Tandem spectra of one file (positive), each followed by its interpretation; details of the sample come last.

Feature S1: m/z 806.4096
[70.0656,59] [C4H8N+]
[120.0810,35] [C8H10N+]
[141.1023,8] [C7H13N2O+]
[169.0980,10] [C8H13N2O2+]
[217.1342,22] [C13H17N2O+]
[219.1499,13] [C13H19N2O+]
[245.1131,100] [C10H17N2O5+]
[247.1449,8] [C14H19N2O2+]
[316.1659,5] [C17H22N3O3+]
[489.2351,5] [C24H33N4O7+]
Interpretation: Likely CC(NC(=O)C(NC(=O)C(N)Cc1ccccc1)C(C)C)C(=O)N1CCCC1C(=O)NC(Cc1ccccc1)C(=O)N1CCCC1C(=O)NC(CCC(=O)O)C(=O)O or a close isomer (C41H55N7O10, [M+H]+). Class: Carboxylic acids and derivatives. Estimated probability 0.74. Observed at 5.7 min.
Candidates for C41H55N7O10 [M+H]+, with the chance of each: CC(NC(=O)C(NC(=O)C(N)Cc1ccccc1)C(C)C)C(=O)N1CCCC1C(=O)NC(Cc1ccccc1)C(=O)N1CCCC1C(=O)NC(CCC(=O)O)C(=O)O 74%; not listed 26%

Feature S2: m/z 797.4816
[70.0656,100] [C4H8N+]
[84.0449,24] [C4H6NO+]
[86.0966,26] [C5H12N+]
[101.0713,36] [C4H9N2O+]
[115.0871,18] [C5H11N2O+]
[169.1342,18] [C9H17N2O+]
[197.1290,15] [C10H17N2O2+]
[198.1242,11] [C9H16N3O2+]
[226.1192,43] [C10H16N3O3+]
[339.2057,9]
Interpretation: C37H65N8O11+; most likely C37H64N8O11 as [M+H]+. No structure assigned. Estimated probability 0.86. Observed at 5.7 min.

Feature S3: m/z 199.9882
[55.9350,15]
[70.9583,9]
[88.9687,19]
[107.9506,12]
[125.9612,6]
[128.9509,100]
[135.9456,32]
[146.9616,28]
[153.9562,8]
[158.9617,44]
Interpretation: Reads as inorganic or metal-containing ion. Estimated probability 0.80. Observed at 5.7 min.

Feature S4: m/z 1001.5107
[70.0656,100] [C4H8N+]
[120.0811,21] [C8H10N+]
[136.0761,20] [C8H10NO+]
[155.0818,42] [C7H11N2O2+]
[183.1497,39] [C10H19N2O+]
[230.1137,29] [C9H16N3O4+]
[233.1282,14] [C13H17N2O2+]
[252.1354,16] [C12H18N3O3+]
[261.1243,9] [C14H17N2O3+]
[337.2242,23] [C17H29N4O3+]
Interpretation: [M+H]+ of C50H68N10O12; a weak lead is CCC(C)C(NC(=O)C1CCCN1C(=O)CNC(=O)C1CCCN1C(=O)C(Cc1ccccc1)NC(=O)C1CCCN1C(=O)C(N)Cc1ccc(O)cc1)C(=O)N1CCCC1C(=O)NC(CC(N)=O)C(=O)O or something close to it. Estimated probability 0.51. Observed at 5.8 min.
Candidates for C50H68N10O12 [M+H]+, with the chance of each: CCC(C)C(NC(=O)C1CCCN1C(=O)CNC(=O)C1CCCN1C(=O)C(Cc1ccccc1)NC(=O)C1CCCN1C(=O)C(N)Cc1ccc(O)cc1)C(=O)N1CCCC1C(=O)NC(CC(N)=O)C(=O)O 41%; not listed 59%

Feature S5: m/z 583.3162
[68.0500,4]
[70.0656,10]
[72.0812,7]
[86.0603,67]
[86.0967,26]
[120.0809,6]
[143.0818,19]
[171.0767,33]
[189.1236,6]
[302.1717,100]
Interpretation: Low-mass fragments fit 171.0767 C7H11N2O3+, 143.0818 C6H11N2O2+, 120.0809 C8H10N+, 86.0967 C5H12N+, 86.0603 C4H8NO+, 72.0812 C4H10N+, 70.0656 C4H8N+. Observed at 5.9 min.

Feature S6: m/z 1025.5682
[70.0656,100] [C4H8N+]
[72.0812,16] [C4H10N+]
[98.0602,19] [C5H8NO+]
[120.0810,68] [C8H10N+]
[126.0552,20] [C6H8NO2+]
[171.1495,12] [C9H19N2O+]
[195.1132,14] [C10H15N2O2+]
[217.1340,36] [C13H17N2O+]
[245.1339,26] [C19H17+]
[342.1819,23] [C19H24N3O3+]
Interpretation: Tentative composition C50H77N10O13+. Estimated probability 0.75. Observed at 5.9 min.

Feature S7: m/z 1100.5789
[70.0655,100] [C4H8N+]
[136.0759,21] [C8H10NO+]
[155.0817,47] [C7H11N2O2+]
[183.1495,49] [C10H19N2O+]
[217.1339,34] [C13H17N2O+]
[230.1139,38] [C9H16N3O4+]
[235.1445,17] [C13H19N2O2+]
[252.1346,16] [C12H18N3O3+]
[263.1393,14] [C14H19N2O3+]
[337.2240,31]
Interpretation: [M+H]+ of C55H77N11O13; a weak lead is CCC(C)C(NC(=O)C1CCCN1C(=O)CNC(=O)C1CCCN1C(=O)C(Cc1ccccc1)NC(=O)C1CCCN1C(=O)C(Cc1ccc(O)cc1)NC(=O)C(N)C(C)C)C(=O)N1CCCC1C(=O)NC(CC(N)=O)C(=O)O or something close to it. Estimated probability 0.56. Observed at 6.0 min.
Candidates for C55H77N11O13 [M+H]+, with the chance of each: CCC(C)C(NC(=O)C1CCCN1C(=O)CNC(=O)C1CCCN1C(=O)C(Cc1ccccc1)NC(=O)C1CCCN1C(=O)C(Cc1ccc(O)cc1)NC(=O)C(N)C(C)C)C(=O)N1CCCC1C(=O)NC(CC(N)=O)C(=O)O 56%; not listed 44%

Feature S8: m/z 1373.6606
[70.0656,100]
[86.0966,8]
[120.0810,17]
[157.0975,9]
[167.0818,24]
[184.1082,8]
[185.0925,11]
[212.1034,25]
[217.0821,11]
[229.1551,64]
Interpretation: Low-mass fragments fit 167.0818 C8H11N2O2+, 157.0975 C7H13N2O2+, 120.0810 C8H10N+, 86.0966 C5H12N+, 70.0656 C4H8N+. Observed at 6.1 min.

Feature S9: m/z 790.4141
[70.0656,100] [C4H8N+]
[120.0810,31] [C8H10N+]
[127.0868,17] [C6H11N2O+]
[136.0760,24] [C8H10NO+]
[155.0817,29] [C7H11N2O2+]
[229.1552,67] [C11H21N2O3+]
[233.1288,18] [C13H17N2O2+]
[261.1239,12] [C14H17N2O3+]
[286.1764,15] [C13H24N3O4+]
[383.2296,18]
Interpretation: [M+H]+ of C41H55N7O9; a weak lead is CCC(C)C(NC(=O)C1CCCN1C(=O)CNC(=O)C1CCCN1C(=O)C(Cc1ccccc1)NC(=O)C1CCCN1C(=O)C(N)Cc1ccc(O)cc1)C(=O)O or something close to it. Estimated probability 0.70. Observed at 6.1 min.
Candidates for C41H55N7O9 [M+H]+, with the chance of each: CCC(C)C(NC(=O)C1CCCN1C(=O)CNC(=O)C1CCCN1C(=O)C(Cc1ccccc1)NC(=O)C1CCCN1C(=O)C(N)Cc1ccc(O)cc1)C(=O)O 70%; CC(C)CC(NC(=O)C1CCCN1C(=O)CNC(=O)C1CCCN1C(=O)C(Cc1ccccc1)NC(=O)C1CCCN1C(=O)C(N)Cc1ccc(O)cc1)C(=O)O (in silico) 3%; not listed 27%

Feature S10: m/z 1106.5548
[70.0656,100] [C4H8N+]
[86.0967,50] [C5H12N+]
[101.0715,9] [C4H9N2O+]
[120.0815,12] [C8H10N+]
[169.1340,42] [C9H17N2O+]
[215.1397,36] [C10H19N2O3+]
[229.1555,15] [C11H21N2O3+]
[230.0777,15] [C8H12N3O5+]
[233.1295,25] [C13H17N2O2+]
[261.1248,14] [C14H17N2O3+]
Interpretation: Tentative composition C53H76N11O15+. A better scan would help confirm this. Estimated probability 0.70. Observed at 6.1 min.

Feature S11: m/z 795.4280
[70.0655,59] [C4H8N+]
[86.0967,89] [C5H12N+]
[102.0552,21] [C4H8NO2+]
[133.0610,8] [C4H9N2O3+]
[197.1285,23] [C10H17N2O2+]
[213.0877,12] [C9H13N2O4+]
[225.1239,10] [C11H17N2O3+]
[230.1139,100] [C9H16N3O4+]
[354.1663,15] [C16H24N3O6+]
[467.2528,13] [C23H31N8O3+]
Interpretation: C36H59N8O12+; most likely C36H58N8O12 as [M+H]+. No structure assigned. Estimated probability 0.89. Observed at 6.1 min.

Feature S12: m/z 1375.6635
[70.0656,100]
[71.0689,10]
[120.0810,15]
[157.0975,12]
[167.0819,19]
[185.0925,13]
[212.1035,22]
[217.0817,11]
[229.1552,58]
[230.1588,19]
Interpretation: Low-mass fragments fit 167.0819 C8H11N2O2+, 157.0975 C7H13N2O2+, 120.0810 C8H10N+, 70.0656 C4H8N+. Observed at 6.1 min.

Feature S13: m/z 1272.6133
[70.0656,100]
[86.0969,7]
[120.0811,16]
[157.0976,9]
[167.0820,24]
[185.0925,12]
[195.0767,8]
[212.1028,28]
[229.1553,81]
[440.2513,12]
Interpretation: Low-mass fragments fit 167.0820 C8H11N2O2+, 157.0976 C7H13N2O2+, 120.0811 C8H10N+, 86.0969 C5H12N+, 70.0656 C4H8N+. Observed at 6.2 min.

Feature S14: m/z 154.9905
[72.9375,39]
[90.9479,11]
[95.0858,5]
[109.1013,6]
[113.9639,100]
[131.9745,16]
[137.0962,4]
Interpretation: Reads as inorganic or metal-containing ion. Estimated probability 0.80. Observed at 6.3 min.

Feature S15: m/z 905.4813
[70.0656,100] [C4H8N+]
[120.0809,44] [C8H10N+]
[169.0975,13] [C8H13N2O2+]
[199.1082,30] [C9H15N2O3+]
[217.1340,35] [C13H17N2O+]
[219.1485,19] [C11H17N5+•]
[227.1030,45] [C10H15N2O4+]
[229.1189,16] [C10H17N2O4+]
[247.1453,13] [C14H19N2O2+]
[344.1820,55] [C15H26N3O6+]
Interpretation: Likely CC(NC(=O)C(NC(=O)C(N)Cc1ccccc1)C(C)C)C(=O)N1CCCC1C(=O)NC(Cc1ccccc1)C(=O)N1CCCC1C(=O)NC(CCC(=O)O)C(=O)NC(C(=O)O)C(C)C or a close isomer (C46H64N8O11, [M+H]+). Estimated probability 0.74. Observed at 6.3 min.
Candidates for C46H64N8O11 [M+H]+, with the chance of each: CC(NC(=O)C(NC(=O)C(N)Cc1ccccc1)C(C)C)C(=O)N1CCCC1C(=O)NC(Cc1ccccc1)C(=O)N1CCCC1C(=O)NC(CCC(=O)O)C(=O)NC(C(=O)O)C(C)C 74%; not listed 26%

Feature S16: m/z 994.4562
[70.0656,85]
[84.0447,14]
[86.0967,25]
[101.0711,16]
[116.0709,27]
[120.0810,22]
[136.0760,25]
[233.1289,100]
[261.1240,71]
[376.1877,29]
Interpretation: Low-mass fragments fit 136.0760 C8H10NO+, 120.0810 C8H10N+, 116.0709 C5H10NO2+, 101.0711 C4H9N2O+, 86.0967 C5H12N+, 84.0447 C4H6NO+, 70.0656 C4H8N+. Observed at 6.3 min.

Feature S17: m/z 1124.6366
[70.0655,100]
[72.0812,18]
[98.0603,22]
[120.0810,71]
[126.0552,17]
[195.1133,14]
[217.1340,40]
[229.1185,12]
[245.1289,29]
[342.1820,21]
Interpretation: Low-mass fragments fit 126.0552 C6H8NO2+, 120.0810 C8H10N+, 98.0603 C5H8NO+, 72.0812 C4H10N+, 70.0655 C4H8N+. Observed at 6.3 min.

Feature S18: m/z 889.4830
[70.0655,100] [C4H8N+]
[136.0759,19] [C8H10NO+]
[155.0818,31] [C7H11N2O2+]
[217.1340,35] [C13H17N2O+]
[229.1551,88] [C11H21N2O3+]
[235.1445,17] [C13H19N2O2+]
[245.1289,15] [C14H17N2O2+]
[263.1395,14] [C14H19N2O3+]
[286.1767,20] [C13H24N3O4+]
[383.2296,46]
Interpretation: [M+H]+ of C46H64N8O10; a weak lead is CCC(C)C(NC(=O)C1CCCN1C(=O)CNC(=O)C1CCCN1C(=O)C(Cc1ccccc1)NC(=O)C1CCCN1C(=O)C(Cc1ccc(O)cc1)NC(=O)C(N)C(C)C)C(=O)O or something close to it. Estimated probability 0.52. Observed at 6.4 min.
Candidates for C46H64N8O10 [M+H]+, with the chance of each: CCC(C)C(NC(=O)C1CCCN1C(=O)CNC(=O)C1CCCN1C(=O)C(Cc1ccccc1)NC(=O)C1CCCN1C(=O)C(Cc1ccc(O)cc1)NC(=O)C(N)C(C)C)C(=O)O 23%; CCC(C)C(NC(=O)C1CCCN1C(=O)CNC(=O)C1CCCN1C(=O)C(Cc1ccccc1)NC(=O)C1CCCN1C(=O)C(NC(=O)C(N)Cc1ccc(O)cc1)C(C)C)C(=O)O (in silico) 3%; not listed 74%

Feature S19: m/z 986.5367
[70.0656,100] [C4H8N+]
[136.0757,19] [C8H10NO+]
[155.0819,58] [C7H11N2O2+]
[183.1494,65] [C10H19N2O+]
[217.1346,42] [C13H17N2O+]
[235.1453,19] [C13H19N2O2+]
[252.1340,21] [C12H18N3O3+]
[263.1403,18] [C14H19N2O3+]
[337.2240,55] [C17H29N4O3+]
[365.2215,19]
Interpretation: [M+H]+ of C51H71N9O11; a weak lead is CCC(C)C(NC(=O)C1CCCN1C(=O)CNC(=O)C1CCCN1C(=O)C(Cc1ccccc1)NC(=O)C1CCCN1C(=O)C(Cc1ccc(O)cc1)NC(=O)C(N)C(C)C)C(=O)N1CCCC1C(=O)O or something close to it. Estimated probability 0.52. Observed at 6.4 min.
Candidates for C51H71N9O11 [M+H]+, with the chance of each: CCC(C)C(NC(=O)C1CCCN1C(=O)CNC(=O)C1CCCN1C(=O)C(Cc1ccccc1)NC(=O)C1CCCN1C(=O)C(Cc1ccc(O)cc1)NC(=O)C(N)C(C)C)C(=O)N1CCCC1C(=O)O 35%; not listed 65%

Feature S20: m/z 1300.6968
[70.0656,100] [C4H8N+]
[72.0812,30] [C4H10N+]
[155.0817,62] [C7H11N2O2+]
[173.1288,40] [C8H17N2O2+]
[183.1495,64] [C10H19N2O+]
[201.1236,58] [C9H17N2O3+]
[217.1335,25] [C13H17N2O+]
[230.1146,49]
[300.1923,27] [C14H26N3O4+]
[337.2237,38]
Interpretation: Tentative composition C64H94N13O16+. Estimated probability 0.59. Observed at 6.5 min.

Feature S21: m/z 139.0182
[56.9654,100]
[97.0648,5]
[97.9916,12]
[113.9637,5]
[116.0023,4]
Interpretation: Probably not a sample metabolite as such: calcium adduct ion, CaC4H7N2O+. Estimated probability 0.92. Observed at 6.6 min.

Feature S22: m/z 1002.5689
[70.0656,95] [C4H8N+]
[127.0868,19] [C6H11N2O+]
[136.0759,43] [C8H10NO+]
[155.0821,35] [C7H11N2O2+]
[185.1647,28] [C10H21N2O+]
[217.1339,33] [C13H17N2O+]
[229.1553,100] [C11H21N2O3+]
[245.1289,17] [C14H17N2O2+]
[286.1766,27] [C13H24N3O4+]
[383.2292,49]
Interpretation: C52H76N9O11+; most likely C52H75N9O11 as [M+H]+. No structure assigned. Estimated probability 0.78. Observed at 6.7 min.

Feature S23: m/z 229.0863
[91.0545,12] [C7H7+ benzyl/tropylium]
[107.0494,32] [C7H7O+]
[111.0445,5] [C6H7O2+ (piece *C1=CC(=O)CC(O)=C1)]
[119.0494,27] [C8H7O+ (piece *C=Cc1ccc(O)cc1)]
[135.0443,65] [C8H7O2+ (piece *C=CC1=CC(=O)CC(O)=C1)]
[163.9404,3]
[165.0698,5] [C13H9+ (loss of CH2O2 + H2O)]
[183.0808,8] [C13H11O+ (loss of CH2O2)]
[211.0755,9] [C14H11O2+ (loss of H2O)]
[229.0862,100] [C14H13O3+ (precursor)]
Interpretation: Likely O=C1C=C(C=Cc2ccc(O)cc2)C=C(O)C1 (C14H12O3, [M+H]+). Estimated probability 0.75. Observed at 6.8 min.
Candidates for C14H12O3 [M+H]+, with the chance of each: O=C1C=C(C=Cc2ccc(O)cc2)C=C(O)C1 75%; not listed 25%

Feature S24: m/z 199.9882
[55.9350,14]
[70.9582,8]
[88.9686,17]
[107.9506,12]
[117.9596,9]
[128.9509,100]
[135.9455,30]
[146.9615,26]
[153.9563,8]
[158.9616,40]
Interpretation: Reads as inorganic or metal-containing ion. Estimated probability 0.80. Observed at 6.8 min.

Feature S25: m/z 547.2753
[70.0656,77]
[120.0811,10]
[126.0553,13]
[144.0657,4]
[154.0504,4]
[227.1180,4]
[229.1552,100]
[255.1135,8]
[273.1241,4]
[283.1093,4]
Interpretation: Low-mass fragments fit 126.0553 C6H8NO2+, 120.0811 C8H10N+, 70.0656 C4H8N+. Observed at 6.8 min.

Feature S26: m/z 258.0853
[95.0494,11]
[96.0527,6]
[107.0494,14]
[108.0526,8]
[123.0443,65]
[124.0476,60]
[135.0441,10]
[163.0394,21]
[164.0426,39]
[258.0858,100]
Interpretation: Low-mass fragments fit 123.0443 C7H7O2+, 107.0494 C7H7O+, 95.0494 C6H7O+. Observed at 6.9 min.

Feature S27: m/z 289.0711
[123.0441,3]
[135.0443,3] [C8H7O2+]
[145.0287,6] [C9H5O2+]
[153.0185,61] [C7H5O4+]
[163.0392,72] [C9H7O3+]
[171.0291,4] [C7H7O5+]
[179.0340,8] [C9H7O4+]
[187.0393,3] [C11H7O3+]
[271.0604,3] [C15H11O5+ (loss of H2O)]
[289.0711,100] [C15H13O6+ (precursor)]
Interpretation: Likely Eriodictyol, O=C1CC(c2ccc(O)c(O)c2)Oc2cc(O)cc(O)c21 or a close isomer (C15H12O6, [M+H]+). Class: Linear 1,3-diarylpropanoids. Estimated probability 0.89. Observed at 7.0 min.
Candidates for C15H12O6 [M+H]+, with the chance of each: Eriodictyol, O=C1CC(c2ccc(O)c(O)c2)Oc2cc(O)cc(O)c21 47%; 2',3,4,4',6'-pentahydroxychalcone, O=C(C=Cc1ccc(O)c(O)c1)c1c(O)cc(O)cc1O 22%; not listed 31%

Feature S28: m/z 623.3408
[70.0656,100] [C4H8N+]
[167.0820,7] [C8H11N2O2+]
[212.1035,22] [C9H14N3O3+]
[229.1319,3]
[229.1552,69] [C11H21N2O3+]
[281.1496,11] [C14H21N2O4+]
[309.1469,5] [C16H17N6O+]
Interpretation: Tentative composition C29H47N6O9+. Estimated probability 0.81. Observed at 7.0 min.

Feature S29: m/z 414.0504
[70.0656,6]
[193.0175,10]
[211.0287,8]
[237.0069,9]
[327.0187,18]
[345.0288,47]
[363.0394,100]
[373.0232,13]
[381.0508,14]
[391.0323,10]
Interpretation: Low-mass fragments fit 70.0656 C4H8N+. Formula candidates: C16H16NO10S+ (73% of fragment height). Observed at 7.0 min.

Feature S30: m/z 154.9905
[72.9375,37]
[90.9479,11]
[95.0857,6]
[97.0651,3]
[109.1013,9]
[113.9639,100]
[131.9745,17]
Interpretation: Reads as inorganic or metal-containing ion. Estimated probability 0.80. Observed at 7.2 min.

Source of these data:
Organism: Eubacterium ramulus
Instrument: Q Exactive
Study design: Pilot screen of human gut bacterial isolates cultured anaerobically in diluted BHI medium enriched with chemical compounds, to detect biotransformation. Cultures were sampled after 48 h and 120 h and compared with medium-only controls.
Extract: methanol-water (1:1)
Medium: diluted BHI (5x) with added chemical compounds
Setting: anaerobic culture
Method: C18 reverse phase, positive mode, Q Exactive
Time: 48 h
Study: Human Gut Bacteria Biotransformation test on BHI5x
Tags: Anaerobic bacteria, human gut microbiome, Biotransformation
